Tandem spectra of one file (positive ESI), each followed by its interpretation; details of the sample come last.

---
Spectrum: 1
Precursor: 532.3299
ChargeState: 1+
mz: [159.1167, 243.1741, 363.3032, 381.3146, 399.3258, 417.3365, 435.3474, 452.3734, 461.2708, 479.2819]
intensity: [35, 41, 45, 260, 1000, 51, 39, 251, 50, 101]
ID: Ion formula C27H50NO7S+; adduct and structure open. RT = 6.9 min

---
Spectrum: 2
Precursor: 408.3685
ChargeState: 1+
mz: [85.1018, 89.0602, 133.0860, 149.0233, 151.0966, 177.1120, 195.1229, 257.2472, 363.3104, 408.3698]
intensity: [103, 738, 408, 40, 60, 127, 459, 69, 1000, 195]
ann: ["C6H13+", null, null, null, "C6H15O4+", null, "C8H19O5+", null, "C20H43O5+", "C22H50NO5+ (precursor)"]
ID: [M+NH4]+ of C22H46O5; a weak lead is 2-[2-[2-(2-tetradecoxyethoxy)ethoxy]ethoxy]ethanol, CCCCCCCCCCCCCCOCCOCCOCCOCCO or something close to it. Estimated probability 0.50. RT = 7.0 min.
Candidates for C22H46O5 [M+NH4]+, with the chance of each: 2-[2-[2-(2-tetradecoxyethoxy)ethoxy]ethoxy]ethanol, CCCCCCCCCCCCCCOCCOCCOCCOCCO: 0.24; something else: 0.76

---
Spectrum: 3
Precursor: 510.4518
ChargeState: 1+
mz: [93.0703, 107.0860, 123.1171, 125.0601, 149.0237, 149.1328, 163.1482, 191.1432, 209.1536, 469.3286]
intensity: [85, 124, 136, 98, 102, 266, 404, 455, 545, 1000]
ann: ["C7H9+", "C8H11+", "C9H15+", "C7H9O2+", null, "C11H17+", "C12H19+", "C13H19O+", "C13H21O2+", null]
ID: Ion C31H60NO4+, likely [M+NH4]+ of C31H56O4; structure open. Estimated probability 0.77. RT = 7.0 min

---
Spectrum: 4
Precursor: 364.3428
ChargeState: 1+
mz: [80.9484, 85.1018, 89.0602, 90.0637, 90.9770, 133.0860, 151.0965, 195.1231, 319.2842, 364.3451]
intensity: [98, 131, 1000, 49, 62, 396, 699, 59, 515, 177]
ann: [null, "C6H13+", null, null, null, null, "C6H15O4+", null, "C18H39O4+", "C20H46NO4+ (precursor)"]
ID: [M+NH4]+ of C20H42O4; a weak lead is 2-[2-(2-tetradecoxyethoxy)ethoxy]ethanol, CCCCCCCCCCCCCCOCCOCCOCCO or something close to it. Estimated probability 0.51. RT = 7.0 min.
Candidates for C20H42O4 [M+NH4]+, with the chance of each: 2-[2-(2-tetradecoxyethoxy)ethoxy]ethanol, CCCCCCCCCCCCCCOCCOCCOCCO: 0.51; something else: 0.49

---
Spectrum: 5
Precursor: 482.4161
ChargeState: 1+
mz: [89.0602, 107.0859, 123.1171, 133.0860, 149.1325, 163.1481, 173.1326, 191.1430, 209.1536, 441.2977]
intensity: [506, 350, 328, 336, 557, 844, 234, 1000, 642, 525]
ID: Fragments with one fitting formula: 173.1326 C13H17+, 163.1481 C12H19+, 149.1325 C11H17+, 133.0860 C6H13O3+, 123.1171 C9H15+, 107.0859 C8H11+, 89.0602 C4H9O2+. Often a marker: 133.0860 (polyethylene glycol unit), 89.0602 (polyethylene glycol unit); isomers are possible. Formula: undetermined. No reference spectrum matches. RT = 7.0 min

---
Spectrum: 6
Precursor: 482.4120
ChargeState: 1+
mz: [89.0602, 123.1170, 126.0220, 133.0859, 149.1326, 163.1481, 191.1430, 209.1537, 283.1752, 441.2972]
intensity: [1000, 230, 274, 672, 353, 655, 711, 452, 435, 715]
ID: Fragments with one fitting formula: 163.1481 C12H19+, 149.1326 C11H17+, 133.0859 C6H13O3+, 123.1170 C9H15+, 89.0602 C4H9O2+. Often a marker: 133.0859 (polyethylene glycol unit), 89.0602 (polyethylene glycol unit); isomers are possible. Formula: undetermined. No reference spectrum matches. RT = 7.0 min

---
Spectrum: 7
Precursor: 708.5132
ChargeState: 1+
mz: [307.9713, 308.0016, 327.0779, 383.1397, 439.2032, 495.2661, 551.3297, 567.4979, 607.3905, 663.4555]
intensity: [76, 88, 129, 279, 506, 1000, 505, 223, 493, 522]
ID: Precursor loses C2H7N to 663.4555. Formula: undetermined. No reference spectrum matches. RT = 7.0 min

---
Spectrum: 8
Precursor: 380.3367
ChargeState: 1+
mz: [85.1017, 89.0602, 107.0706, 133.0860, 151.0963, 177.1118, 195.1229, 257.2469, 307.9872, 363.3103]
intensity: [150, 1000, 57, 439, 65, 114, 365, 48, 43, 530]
ann: ["C6H13+", null, "C4H11O3+", null, "C6H15O4+", null, "C8H19O5+", null, null, "C20H43O5+"]
ID: Likely 3,6,9,12-Tetraoxatetracosan-1-ol, CCCCCCCCCCCCOCCOCCOCCOCCO or a close isomer (C20H42O5, [M+NH4]+). Likely class: Organooxygen compounds. Estimated probability 0.73. RT = 7.1 min.
Candidates for C20H42O5 [M+NH4]+, with the chance of each: 3,6,9,12-Tetraoxatetracosan-1-ol, CCCCCCCCCCCCOCCOCCOCCOCCO: 0.73; 2-[2-[2-[2-(3-methylundecoxy)ethoxy]ethoxy]ethoxy]ethanol, CCCCCCCCC(C)CCOCCOCCOCCOCCO: 0.06; something else: 0.21

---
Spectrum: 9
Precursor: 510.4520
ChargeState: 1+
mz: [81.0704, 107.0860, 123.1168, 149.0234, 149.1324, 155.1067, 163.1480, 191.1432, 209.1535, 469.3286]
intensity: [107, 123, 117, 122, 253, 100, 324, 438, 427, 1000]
ann: ["C6H9+", "C8H11+", "C9H15+", null, "C11H17+", "C9H15O2+", "C12H19+", "C13H19O+", "C13H21O2+", null]
ID: Ion C31H60NO4+, likely [M+NH4]+ of C31H56O4; structure open. Estimated probability 0.77. RT = 7.1 min

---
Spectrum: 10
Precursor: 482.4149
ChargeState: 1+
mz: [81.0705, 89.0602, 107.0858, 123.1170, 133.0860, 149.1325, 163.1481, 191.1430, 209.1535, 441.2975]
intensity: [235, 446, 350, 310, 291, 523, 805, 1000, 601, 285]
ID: Fragments with one fitting formula: 163.1481 C12H19+, 149.1325 C11H17+, 133.0860 C6H13O3+, 123.1170 C9H15+, 107.0858 C8H11+, 89.0602 C4H9O2+, 81.0705 C6H9+. Often a marker: 133.0860 (polyethylene glycol unit), 89.0602 (polyethylene glycol unit); isomers are possible. Formula: undetermined. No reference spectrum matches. RT = 7.1 min

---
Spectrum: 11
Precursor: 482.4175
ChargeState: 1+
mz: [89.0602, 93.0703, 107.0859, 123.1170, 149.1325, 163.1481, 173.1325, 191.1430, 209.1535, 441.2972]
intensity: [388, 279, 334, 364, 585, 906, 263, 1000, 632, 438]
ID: Fragments with one fitting formula: 173.1325 C13H17+, 163.1481 C12H19+, 149.1325 C11H17+, 123.1170 C9H15+, 107.0859 C8H11+, 93.0703 C7H9+, 89.0602 C4H9O2+. Often a marker: 89.0602 (polyethylene glycol unit); isomers are possible. Formula: undetermined. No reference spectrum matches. RT = 7.1 min

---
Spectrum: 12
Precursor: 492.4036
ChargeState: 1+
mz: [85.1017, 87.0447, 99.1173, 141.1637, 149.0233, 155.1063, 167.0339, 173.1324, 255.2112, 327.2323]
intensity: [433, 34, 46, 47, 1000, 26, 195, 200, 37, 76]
ann: ["C6H13+", null, "C7H15+", "C10H21+", "C8H5O3+", null, "C8H7O4+", "C13H17+", null, null]
ID: Best ion formula, uncertain: C30H54NO4+. A better scan would help confirm this. Estimated probability 0.72. RT = 7.1 min.
Candidates for C30H50O4 [M+NH4]+, with the chance of each: Diundecyl phthalate, CCCCCCCCCCCOC(=O)c1ccccc1C(=O)OCCCCCCCCCCC: 0.12; something else: 0.88

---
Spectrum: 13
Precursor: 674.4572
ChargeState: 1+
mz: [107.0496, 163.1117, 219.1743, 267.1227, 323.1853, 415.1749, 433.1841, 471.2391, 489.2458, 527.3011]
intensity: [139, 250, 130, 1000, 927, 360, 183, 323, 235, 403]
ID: Fragments with one fitting formula: 163.1117 C11H15O+, 107.0496 C7H7O+. Formula: undetermined. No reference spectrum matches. RT = 7.1 min

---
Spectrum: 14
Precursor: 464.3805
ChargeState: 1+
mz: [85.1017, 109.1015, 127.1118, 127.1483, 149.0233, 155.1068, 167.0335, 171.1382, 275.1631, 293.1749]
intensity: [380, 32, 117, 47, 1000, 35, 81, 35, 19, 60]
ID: Fragments with one fitting formula: 127.1118 C8H15O+, 85.1017 C6H13+. Formula: undetermined. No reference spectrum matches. RT = 7.2 min

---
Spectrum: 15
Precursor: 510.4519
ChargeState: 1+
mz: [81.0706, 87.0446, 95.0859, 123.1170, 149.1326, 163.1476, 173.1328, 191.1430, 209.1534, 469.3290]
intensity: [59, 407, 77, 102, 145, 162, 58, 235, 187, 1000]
ann: ["C6H9+", "C4H7O2+", "C7H11+", "C9H15+", "C11H17+", "C12H19+", "C13H17+", "C13H19O+", "C13H21O2+", null]
ID: Ion C31H60NO4+, likely [M+NH4]+ of C31H56O4; structure open. Estimated probability 0.75. RT = 7.2 min

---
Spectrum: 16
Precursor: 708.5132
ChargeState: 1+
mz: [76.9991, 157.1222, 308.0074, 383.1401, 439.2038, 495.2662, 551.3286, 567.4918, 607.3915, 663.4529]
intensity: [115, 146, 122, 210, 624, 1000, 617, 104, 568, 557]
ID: Fragments with one fitting formula: 157.1222 C9H17O2+. Formula: undetermined. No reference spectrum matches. RT = 7.2 min

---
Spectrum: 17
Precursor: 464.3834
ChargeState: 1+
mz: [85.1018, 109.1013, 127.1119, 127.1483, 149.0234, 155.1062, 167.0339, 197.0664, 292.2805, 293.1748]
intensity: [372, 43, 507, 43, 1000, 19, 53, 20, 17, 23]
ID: Fragments with one fitting formula: 127.1119 C8H15O+, 85.1018 C6H13+. Formula: undetermined. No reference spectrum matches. RT = 7.2 min

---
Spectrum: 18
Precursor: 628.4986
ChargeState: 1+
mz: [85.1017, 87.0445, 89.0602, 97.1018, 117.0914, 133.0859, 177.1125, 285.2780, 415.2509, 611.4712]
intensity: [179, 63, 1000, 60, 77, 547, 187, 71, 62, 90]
ann: ["C6H13+", "C4H7O2+", "C4H9O2+", "C7H13+", "C6H13O2+", "C6H13O3+", "C8H17O4+", null, null, null]
ID: [M+NH4]+ of C32H66O10; a weak lead is CCCCCCCCCCCCCCOCCOCCOCCOCCOCCOCCOCCOCCOCCO or something close to it. Estimated probability 0.63. RT = 7.2 min.
Candidates for C32H66O10 [M+NH4]+, with the chance of each: CCCCCCCCCCCCCCOCCOCCOCCOCCOCCOCCOCCOCCOCCO: 0.63; something else: 0.37

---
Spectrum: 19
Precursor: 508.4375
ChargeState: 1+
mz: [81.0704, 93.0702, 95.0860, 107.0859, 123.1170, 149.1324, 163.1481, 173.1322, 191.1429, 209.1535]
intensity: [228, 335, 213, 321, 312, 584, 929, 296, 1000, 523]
ann: ["C6H9+", "C7H9+", "C7H11+", "C8H11+", "C9H15+", "C11H17+", "C12H19+", "C13H17+", "C13H19O+", "C13H21O2+"]
ID: Best ion formula, uncertain: C31H58NO4+. A better scan would help confirm this. Estimated probability 0.73. RT = 7.3 min

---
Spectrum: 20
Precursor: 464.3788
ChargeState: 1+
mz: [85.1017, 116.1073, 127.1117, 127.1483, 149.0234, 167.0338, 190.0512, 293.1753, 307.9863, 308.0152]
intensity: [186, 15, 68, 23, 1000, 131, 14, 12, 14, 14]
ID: Fragments with one fitting formula: 127.1117 C8H15O+, 85.1017 C6H13+. Formula: undetermined. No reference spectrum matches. RT = 7.3 min

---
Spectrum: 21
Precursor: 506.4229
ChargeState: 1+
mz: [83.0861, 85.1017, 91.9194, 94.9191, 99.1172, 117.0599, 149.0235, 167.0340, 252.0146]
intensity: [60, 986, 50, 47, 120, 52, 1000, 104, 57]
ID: Fragments with one fitting formula: 99.1172 C7H15+, 85.1017 C6H13+, 83.0861 C6H11+. Ranked ion formulas (unconfirmed): C28H60NO4S+ (76% of fragment height). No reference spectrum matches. RT = 7.4 min

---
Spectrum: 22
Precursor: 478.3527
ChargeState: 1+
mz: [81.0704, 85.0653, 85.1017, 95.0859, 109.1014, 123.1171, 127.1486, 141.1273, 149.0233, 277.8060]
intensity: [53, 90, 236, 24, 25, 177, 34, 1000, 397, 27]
ann: ["C6H9+", "C5H9O+", "C6H13+", null, null, "C9H15+", null, "C9H17O+", "C8H5O3+", null]
ID: Best ion formula, uncertain: C28H48NO5+. Estimated probability 0.81. RT = 7.4 min

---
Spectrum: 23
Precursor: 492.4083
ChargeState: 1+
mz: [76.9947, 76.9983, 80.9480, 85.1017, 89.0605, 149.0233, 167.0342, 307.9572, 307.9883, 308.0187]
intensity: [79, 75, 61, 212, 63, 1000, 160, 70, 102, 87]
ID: Fragments with one fitting formula: 85.1017 C6H13+. Ranked ion formulas (unconfirmed): C27H58NO4S+ (37% of fragment height). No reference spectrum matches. RT = 7.5 min

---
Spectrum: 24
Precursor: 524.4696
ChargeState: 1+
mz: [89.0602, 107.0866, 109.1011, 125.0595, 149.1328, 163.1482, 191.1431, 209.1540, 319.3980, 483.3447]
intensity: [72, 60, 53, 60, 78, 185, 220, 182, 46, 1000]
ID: Fragments with one fitting formula: 163.1482 C12H19+, 149.1328 C11H17+, 109.1011 C8H13+, 89.0602 C4H9O2+. Formula: undetermined. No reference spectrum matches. RT = 7.5 min

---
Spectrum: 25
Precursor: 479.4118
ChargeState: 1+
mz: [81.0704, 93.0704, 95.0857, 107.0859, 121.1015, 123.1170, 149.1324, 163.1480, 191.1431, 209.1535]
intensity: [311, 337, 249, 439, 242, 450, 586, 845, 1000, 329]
ann: ["C6H9+", "C7H9+", "C7H11+", "C8H11+", "C9H13+", "C9H15+", "C11H17+", "C12H19+", "C13H19O+", "C13H21O2+"]
ID: Best ion formula, uncertain: C30H55O4+. This ion alone may not settle the call. Estimated probability 0.63. RT = 7.5 min

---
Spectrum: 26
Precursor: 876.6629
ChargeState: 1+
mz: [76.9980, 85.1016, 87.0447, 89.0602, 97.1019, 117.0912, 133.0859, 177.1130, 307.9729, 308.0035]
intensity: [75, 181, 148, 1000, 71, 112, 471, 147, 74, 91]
ann: [null, "C6H13+", "C4H7O2+", "C4H9O2+", "C7H13+", "C6H13O2+", "C6H13O3+", "C8H17O4+", null, null]
ID: [M+NH4]+ of C44H90O15; a weak lead is CCCCCCCCCCCCCCCCOCCOCCOCCOCCOCCOCCOCCOCCOCCOCCOCCOCCOCCOCCO or something close to it. Estimated probability 0.52. RT = 7.5 min.
Candidates for C44H90O15 [M+NH4]+, with the chance of each: CCCCCCCCCCCCCCCCOCCOCCOCCOCCOCCOCCOCCOCCOCCOCCOCCOCCOCCOCCO: 0.43; something else: 0.57

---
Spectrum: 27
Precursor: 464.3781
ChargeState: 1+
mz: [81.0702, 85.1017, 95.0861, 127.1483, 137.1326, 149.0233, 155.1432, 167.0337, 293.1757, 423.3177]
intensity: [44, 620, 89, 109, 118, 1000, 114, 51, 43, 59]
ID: Fragments with one fitting formula: 155.1432 C10H19O+, 137.1326 C10H17+, 127.1483 C9H19+, 95.0861 C7H11+, 85.1017 C6H13+. Formula: undetermined. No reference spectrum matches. RT = 7.6 min

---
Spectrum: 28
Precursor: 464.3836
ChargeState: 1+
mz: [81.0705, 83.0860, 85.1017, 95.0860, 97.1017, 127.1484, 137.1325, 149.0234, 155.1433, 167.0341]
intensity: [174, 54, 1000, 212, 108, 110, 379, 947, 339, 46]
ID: Fragments with one fitting formula: 155.1433 C10H19O+, 137.1325 C10H17+, 127.1484 C9H19+, 97.1017 C7H13+, 95.0860 C7H11+, 85.1017 C6H13+, 83.0860 C6H11+, 81.0705 C6H9+. Formula: undetermined. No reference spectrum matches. RT = 7.6 min

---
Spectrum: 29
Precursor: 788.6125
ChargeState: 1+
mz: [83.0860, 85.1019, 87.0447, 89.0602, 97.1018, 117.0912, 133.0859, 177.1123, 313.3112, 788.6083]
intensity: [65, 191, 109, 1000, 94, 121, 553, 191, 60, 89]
ann: ["C6H11+", "C6H13+", "C4H7O2+", "C4H9O2+", "C7H13+", "C6H13O2+", "C6H13O3+", "C8H17O4+", "C20H41O2+", "C40H86NO13+ (precursor)"]
ID: [M+NH4]+ of C40H82O13; a weak lead is CCCCCCCCCCCCCCCCOCCOCCOCCOCCOCCOCCOCCOCCOCCOCCOCCOCCO or something close to it. Likely class: Organooxygen compounds. Estimated probability 0.52. RT = 7.6 min.
Candidates for C40H82O13 [M+NH4]+, with the chance of each: CCCCCCCCCCCCCCCCOCCOCCOCCOCCOCCOCCOCCOCCOCCOCCOCCOCCO: 0.38; CCCCCCCCC(CCCCCC)COCCOCCOCCOCCOCCOCCOCCOCCOCCOCCOCCOCCO: 0.05; CCCCCCCCCCCCC(CC)COCCOCCOCCOCCOCCOCCOCCOCCOCCOCCOCCOCCO: 0.04; something else: 0.53

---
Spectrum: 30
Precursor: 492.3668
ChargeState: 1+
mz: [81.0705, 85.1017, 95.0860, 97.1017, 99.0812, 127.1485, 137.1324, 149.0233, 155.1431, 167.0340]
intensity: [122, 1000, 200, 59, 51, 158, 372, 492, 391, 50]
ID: Fragments with one fitting formula: 155.1431 C10H19O+, 137.1324 C10H17+, 127.1485 C9H19+, 99.0812 C6H11O+, 97.1017 C7H13+, 95.0860 C7H11+, 85.1017 C6H13+, 81.0705 C6H9+. Formula: undetermined. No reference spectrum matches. RT = 7.6 min

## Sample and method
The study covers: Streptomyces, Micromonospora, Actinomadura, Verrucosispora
Acquired on: Q Exactive
Method: Q Exactive, C18, positive mode
Strain: PTE-050
Time: 7 days
Material: bacterial culture crude extract
Medium: medium A1
Extract: ethyl acetate
Data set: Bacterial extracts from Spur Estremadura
